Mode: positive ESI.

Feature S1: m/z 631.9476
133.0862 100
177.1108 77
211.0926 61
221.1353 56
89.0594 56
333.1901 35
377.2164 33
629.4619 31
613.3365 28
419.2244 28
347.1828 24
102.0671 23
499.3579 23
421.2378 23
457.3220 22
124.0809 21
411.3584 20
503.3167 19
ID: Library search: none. Formula: undetermined. Fragments with one fitting formula: 133.0862 C6H13O3+, 89.0594 C4H9O2+. Elutes at 8.7 min.

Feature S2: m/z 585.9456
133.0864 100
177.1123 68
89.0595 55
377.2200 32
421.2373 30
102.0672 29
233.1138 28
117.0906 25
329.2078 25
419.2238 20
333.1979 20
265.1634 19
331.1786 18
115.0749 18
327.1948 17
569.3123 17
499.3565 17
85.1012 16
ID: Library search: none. Formula: undetermined. Fragments with one fitting formula: 133.0864 C6H13O3+, 89.0595 C4H9O2+, 85.1012 C6H13+. Elutes at 8.7 min.

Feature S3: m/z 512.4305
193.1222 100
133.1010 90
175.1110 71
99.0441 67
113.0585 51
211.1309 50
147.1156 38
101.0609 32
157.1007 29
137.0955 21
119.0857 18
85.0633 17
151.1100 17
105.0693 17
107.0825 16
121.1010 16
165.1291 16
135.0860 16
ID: Likely formula C30H54O5 ([M+NH4]+, ion C30H58NO5+). (p = 0.75). Elutes at 8.7 min.
Peak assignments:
  99.0441 = C5H7O2+
  105.0693 = C8H9+
  119.0857 = C9H11+
  121.1010 = C9H13+
  133.1010 = C10H13+
  137.0955 = C9H13O+
  157.1007 = C12H13+
  175.1110 = C12H15O+
  193.1222 = C12H17O2+

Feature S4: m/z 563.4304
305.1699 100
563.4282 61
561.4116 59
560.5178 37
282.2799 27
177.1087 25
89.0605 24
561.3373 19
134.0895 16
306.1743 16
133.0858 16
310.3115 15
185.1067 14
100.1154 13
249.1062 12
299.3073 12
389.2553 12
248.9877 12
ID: Best ion formula, uncertain: C34H59O6+. A better scan would help confirm this. Much of the strong signal is not assigned to this ion. Elutes at 8.7 min.

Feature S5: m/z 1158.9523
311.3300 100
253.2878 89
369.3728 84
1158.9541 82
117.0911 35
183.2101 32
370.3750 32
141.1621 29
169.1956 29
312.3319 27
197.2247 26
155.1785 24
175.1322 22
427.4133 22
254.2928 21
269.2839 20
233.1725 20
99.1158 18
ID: Best ion formula, uncertain: C63H132NO16+. (p = 0.67). Elutes at 8.6 min.
Peak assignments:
  99.1158 = C7H15+
  117.0911 = C6H13O2+
  155.1785 = C11H23+
  169.1956 = C12H25+
  175.1322 = C9H19O3+
  183.2101 = C13H27+
  253.2878 = C18H37+
  269.2839 = C18H37O+
  311.3300 = C21H43O+
  369.3728 = C24H49O2+
  427.4133 = C27H55O3+
  1158.9541 = C63H132NO16+ precursor
Candidates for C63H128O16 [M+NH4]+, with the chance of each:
  CCCCCCCCCCCCCCCCCCOC(C)COC(C)COC(C)COC(C)COC(C)COC(C)COC(C)COC(C)COC(C)COC(C)COC(C)COC(C)COC(C)COC(C)COC(C)CO, p=12%
  CCCCCCCCCCCCCCCCCCOCC(C)OCC(C)OCC(C)OCC(C)OCC(C)OCC(C)OCC(C)OCC(C)OCC(C)OCC(C)OCC(C)OCC(C)OCC(C)OCC(C)OCC(C)O (in silico), p=11%
  something else, p=77%

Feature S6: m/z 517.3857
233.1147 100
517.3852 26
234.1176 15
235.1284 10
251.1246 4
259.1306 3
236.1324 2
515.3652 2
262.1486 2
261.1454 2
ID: Likely formula C30H54O5 ([M+Na]+, ion C30H54NaO5+). This ion alone may not settle the call. (p = 0.72). Elutes at 8.7 min.
Peak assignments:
  233.1147 = C12H18NaO3+
  251.1246 = C12H20NaO4+
  517.3852 = C30H54NaO5+ precursor

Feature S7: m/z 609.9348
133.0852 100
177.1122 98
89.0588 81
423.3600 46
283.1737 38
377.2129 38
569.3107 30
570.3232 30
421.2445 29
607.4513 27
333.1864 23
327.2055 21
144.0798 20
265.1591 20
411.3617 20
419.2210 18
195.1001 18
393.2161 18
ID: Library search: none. Formula: undetermined. Fragments with one fitting formula: 89.0588 C4H9O2+. Elutes at 8.7 min.

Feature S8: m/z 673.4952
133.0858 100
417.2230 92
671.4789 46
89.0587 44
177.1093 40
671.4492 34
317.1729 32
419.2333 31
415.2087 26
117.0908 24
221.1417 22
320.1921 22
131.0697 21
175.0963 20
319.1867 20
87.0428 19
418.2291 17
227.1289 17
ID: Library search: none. Formula: undetermined. Fragments with one fitting formula: 89.0587 C4H9O2+. Elutes at 8.6 min.

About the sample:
Organism or sample type: Homo sapiens
Acquired on: maXis
Side: Left
Method: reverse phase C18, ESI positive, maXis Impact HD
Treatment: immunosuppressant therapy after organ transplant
Clinical group: transplant recipients, chronic illness
Extract: methanol 100%
Material: hand skin swab
Time: lab visit
Project: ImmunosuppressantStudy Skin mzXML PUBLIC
